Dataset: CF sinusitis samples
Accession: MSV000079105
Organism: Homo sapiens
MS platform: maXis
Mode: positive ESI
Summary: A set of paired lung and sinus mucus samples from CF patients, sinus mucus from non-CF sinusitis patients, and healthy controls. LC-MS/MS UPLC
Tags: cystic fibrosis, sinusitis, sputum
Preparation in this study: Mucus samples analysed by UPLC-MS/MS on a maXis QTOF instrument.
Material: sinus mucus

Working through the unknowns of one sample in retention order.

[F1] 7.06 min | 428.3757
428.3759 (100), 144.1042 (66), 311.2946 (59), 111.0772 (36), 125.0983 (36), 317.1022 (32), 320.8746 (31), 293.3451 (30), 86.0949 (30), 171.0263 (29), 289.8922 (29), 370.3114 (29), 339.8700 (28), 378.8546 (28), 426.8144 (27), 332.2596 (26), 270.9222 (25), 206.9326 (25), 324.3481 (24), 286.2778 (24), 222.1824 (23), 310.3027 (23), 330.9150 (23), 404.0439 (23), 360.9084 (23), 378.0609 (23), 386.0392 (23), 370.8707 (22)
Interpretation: Tentative composition C25H50NO4+. Much of the strong signal is not assigned to this ion.

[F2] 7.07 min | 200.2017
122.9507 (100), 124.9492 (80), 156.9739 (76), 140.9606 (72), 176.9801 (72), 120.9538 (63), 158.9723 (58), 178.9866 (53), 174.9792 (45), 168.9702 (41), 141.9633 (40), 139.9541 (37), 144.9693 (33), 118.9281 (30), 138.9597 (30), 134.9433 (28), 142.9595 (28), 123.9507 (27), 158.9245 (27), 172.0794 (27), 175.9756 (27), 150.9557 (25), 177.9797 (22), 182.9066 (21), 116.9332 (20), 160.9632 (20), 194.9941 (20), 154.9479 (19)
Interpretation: Tentative composition C12H26NO+. A better scan would help confirm this. Much of the strong signal is not assigned to this ion.

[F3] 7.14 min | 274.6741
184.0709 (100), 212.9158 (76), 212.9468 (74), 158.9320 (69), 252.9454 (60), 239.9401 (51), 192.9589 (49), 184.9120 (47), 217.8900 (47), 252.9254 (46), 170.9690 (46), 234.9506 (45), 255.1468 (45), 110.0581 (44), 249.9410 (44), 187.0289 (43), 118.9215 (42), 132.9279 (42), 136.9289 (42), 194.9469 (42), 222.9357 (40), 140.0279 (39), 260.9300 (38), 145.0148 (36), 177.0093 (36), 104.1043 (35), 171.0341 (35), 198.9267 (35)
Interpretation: Reads as inorganic or metal-containing ion.

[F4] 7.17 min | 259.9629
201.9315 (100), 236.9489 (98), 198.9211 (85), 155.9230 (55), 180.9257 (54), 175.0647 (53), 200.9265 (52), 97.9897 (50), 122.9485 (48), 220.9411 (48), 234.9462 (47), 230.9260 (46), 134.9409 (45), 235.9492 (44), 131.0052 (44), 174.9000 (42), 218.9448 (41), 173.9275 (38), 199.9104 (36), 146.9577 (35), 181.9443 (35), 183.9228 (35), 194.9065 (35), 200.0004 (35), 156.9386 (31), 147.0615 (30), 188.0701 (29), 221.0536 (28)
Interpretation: Reads as inorganic or metal-containing ion.

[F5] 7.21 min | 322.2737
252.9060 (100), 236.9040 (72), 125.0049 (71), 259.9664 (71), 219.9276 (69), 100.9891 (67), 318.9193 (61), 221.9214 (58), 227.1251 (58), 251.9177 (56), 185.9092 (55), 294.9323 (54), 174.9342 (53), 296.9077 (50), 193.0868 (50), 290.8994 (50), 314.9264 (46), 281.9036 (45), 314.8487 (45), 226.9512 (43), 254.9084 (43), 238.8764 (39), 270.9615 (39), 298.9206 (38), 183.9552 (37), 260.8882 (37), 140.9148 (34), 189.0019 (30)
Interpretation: Composition C18H37NNaO2+; not identified further. Another ion of the same compound would help confirm this. Much of the strong signal is not assigned to this ion.

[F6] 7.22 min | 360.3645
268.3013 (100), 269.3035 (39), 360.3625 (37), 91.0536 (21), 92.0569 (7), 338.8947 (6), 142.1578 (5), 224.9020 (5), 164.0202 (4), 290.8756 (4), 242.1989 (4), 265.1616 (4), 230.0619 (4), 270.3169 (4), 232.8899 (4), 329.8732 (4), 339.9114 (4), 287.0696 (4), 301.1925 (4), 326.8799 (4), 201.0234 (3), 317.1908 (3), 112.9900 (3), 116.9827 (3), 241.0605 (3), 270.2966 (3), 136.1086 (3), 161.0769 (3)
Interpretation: [M]+ of C25H46N; a weak lead is Cetalkonium, CCCCCCCCCCCCCCCC[N+](C)(C)Cc1ccccc1 or something close to it. Likely class: Benzene and substituted derivatives. A better scan would help confirm this.
Peak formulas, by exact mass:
  268.3013 = C18H38N+
  360.3625 = precursor
Candidates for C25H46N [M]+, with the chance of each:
  Cetalkonium, CCCCCCCCCCCCCCCC[N+](C)(C)Cc1ccccc1 (0.58)
  not listed (0.42)

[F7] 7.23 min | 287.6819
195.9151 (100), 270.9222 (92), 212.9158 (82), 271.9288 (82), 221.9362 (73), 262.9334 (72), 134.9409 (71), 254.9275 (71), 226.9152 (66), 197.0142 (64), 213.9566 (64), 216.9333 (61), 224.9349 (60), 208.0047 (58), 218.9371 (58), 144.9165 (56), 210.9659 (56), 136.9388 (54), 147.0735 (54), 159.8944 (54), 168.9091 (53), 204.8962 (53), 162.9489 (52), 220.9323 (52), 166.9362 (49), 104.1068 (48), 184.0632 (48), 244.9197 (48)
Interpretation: Reads as inorganic or metal-containing ion.

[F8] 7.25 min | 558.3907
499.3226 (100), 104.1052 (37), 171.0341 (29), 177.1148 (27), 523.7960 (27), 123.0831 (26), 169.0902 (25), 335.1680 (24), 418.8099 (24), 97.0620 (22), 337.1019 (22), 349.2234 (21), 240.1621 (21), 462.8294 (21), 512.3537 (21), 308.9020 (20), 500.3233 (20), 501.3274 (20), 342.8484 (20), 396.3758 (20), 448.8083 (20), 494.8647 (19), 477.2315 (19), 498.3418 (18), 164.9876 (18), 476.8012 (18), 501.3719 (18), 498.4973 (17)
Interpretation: Tentative composition C28H58NNaO6P+. A better scan would help confirm this. Much of the strong signal is not assigned to this ion.

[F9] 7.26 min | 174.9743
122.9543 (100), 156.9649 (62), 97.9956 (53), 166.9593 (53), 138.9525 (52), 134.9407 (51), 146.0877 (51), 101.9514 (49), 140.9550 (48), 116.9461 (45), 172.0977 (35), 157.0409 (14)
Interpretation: Reads as inorganic or metal-containing ion.

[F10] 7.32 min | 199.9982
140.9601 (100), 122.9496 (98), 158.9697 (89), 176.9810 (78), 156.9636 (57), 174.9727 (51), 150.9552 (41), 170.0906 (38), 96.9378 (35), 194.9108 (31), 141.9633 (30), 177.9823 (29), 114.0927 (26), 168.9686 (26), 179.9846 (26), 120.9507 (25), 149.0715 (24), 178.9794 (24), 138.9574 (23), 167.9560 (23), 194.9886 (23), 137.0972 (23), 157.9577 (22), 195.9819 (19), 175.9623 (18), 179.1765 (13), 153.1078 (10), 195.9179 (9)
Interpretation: Reads as inorganic or metal-containing ion.

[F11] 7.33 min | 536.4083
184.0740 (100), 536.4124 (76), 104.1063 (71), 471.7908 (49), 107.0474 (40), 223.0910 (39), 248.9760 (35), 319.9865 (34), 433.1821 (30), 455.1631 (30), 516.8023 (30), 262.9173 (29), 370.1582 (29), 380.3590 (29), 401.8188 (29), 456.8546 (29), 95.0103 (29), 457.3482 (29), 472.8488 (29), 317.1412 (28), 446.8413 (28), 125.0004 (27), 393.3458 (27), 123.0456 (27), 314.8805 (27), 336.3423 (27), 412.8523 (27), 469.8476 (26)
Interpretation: Tentative composition C28H59NO6P+. A better scan would help confirm this. Much of the strong signal is not assigned to this ion.

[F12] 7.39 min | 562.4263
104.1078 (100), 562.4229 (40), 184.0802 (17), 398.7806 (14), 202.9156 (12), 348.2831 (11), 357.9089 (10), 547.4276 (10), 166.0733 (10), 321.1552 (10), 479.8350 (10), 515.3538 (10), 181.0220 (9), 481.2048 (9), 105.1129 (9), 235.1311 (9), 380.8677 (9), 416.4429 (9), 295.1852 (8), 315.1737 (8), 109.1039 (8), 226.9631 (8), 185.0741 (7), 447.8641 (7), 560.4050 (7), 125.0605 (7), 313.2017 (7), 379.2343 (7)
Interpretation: Tentative composition C30H61NO6P+.
Peak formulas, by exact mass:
  104.1078 = C5H14NO+
  125.0605 = C7H9O2+
  562.4229 = precursor

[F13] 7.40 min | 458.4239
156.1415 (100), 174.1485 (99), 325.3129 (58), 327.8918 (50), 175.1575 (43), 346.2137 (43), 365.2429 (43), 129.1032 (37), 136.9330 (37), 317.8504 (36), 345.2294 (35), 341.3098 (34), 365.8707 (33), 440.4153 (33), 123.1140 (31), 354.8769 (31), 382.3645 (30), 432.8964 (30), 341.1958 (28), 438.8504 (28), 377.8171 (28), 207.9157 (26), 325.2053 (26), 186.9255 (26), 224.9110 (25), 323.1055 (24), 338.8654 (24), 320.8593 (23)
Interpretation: Tentative composition C27H56NO4+. Much of the strong signal is not assigned to this ion.

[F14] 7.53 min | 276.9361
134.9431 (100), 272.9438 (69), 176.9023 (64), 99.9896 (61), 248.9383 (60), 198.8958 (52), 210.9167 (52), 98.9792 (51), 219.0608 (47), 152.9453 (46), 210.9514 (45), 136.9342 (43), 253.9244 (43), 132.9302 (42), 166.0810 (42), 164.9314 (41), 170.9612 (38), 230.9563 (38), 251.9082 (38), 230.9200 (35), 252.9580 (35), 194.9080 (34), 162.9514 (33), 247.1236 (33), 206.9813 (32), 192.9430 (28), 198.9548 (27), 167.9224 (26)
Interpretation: Reads as inorganic or metal-containing ion.

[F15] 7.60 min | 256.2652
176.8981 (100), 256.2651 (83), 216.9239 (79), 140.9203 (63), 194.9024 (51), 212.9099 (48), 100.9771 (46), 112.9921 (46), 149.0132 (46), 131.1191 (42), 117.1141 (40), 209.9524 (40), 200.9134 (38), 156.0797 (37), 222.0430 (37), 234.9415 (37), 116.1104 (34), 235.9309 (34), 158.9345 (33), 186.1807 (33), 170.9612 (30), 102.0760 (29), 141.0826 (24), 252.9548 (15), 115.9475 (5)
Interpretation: Tentative composition C16H34NO+. A better scan would help confirm this. Much of the strong signal is not assigned to this ion.

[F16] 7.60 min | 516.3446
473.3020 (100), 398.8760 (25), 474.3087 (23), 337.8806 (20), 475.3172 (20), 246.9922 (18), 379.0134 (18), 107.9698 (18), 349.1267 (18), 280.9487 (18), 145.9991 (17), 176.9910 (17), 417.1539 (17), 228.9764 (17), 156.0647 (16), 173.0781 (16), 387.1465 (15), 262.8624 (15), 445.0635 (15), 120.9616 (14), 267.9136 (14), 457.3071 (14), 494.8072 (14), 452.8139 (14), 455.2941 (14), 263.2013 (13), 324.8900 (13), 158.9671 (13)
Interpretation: Composition C25H52NNaO6P+; not identified further. Another ion of the same compound would help confirm this.

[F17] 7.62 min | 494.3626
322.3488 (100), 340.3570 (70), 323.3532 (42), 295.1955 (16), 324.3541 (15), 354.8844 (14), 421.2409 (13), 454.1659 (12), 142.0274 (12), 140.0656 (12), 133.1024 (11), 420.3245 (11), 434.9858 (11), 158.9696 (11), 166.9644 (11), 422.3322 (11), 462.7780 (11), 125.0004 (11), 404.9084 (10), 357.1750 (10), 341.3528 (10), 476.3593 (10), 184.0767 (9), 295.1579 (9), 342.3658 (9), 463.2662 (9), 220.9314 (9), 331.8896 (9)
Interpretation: Tentative composition C25H53NO6P+.

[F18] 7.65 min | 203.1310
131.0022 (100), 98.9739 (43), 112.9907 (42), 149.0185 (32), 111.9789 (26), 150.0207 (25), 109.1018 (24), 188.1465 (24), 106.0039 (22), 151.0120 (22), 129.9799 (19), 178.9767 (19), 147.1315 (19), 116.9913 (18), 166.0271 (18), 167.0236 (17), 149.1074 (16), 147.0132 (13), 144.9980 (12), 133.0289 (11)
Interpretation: No confident formula. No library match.

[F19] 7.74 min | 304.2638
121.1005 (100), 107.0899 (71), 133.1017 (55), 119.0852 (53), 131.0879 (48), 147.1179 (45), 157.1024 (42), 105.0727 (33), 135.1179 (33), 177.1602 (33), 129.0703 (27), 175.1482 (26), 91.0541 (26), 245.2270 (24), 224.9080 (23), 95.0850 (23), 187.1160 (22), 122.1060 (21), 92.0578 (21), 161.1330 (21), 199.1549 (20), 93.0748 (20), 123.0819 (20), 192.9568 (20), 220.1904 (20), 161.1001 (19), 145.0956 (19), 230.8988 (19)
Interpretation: Tentative composition C18H35NNaO+. Another ion of the same compound would help confirm this. Much of the strong signal is not assigned to this ion.
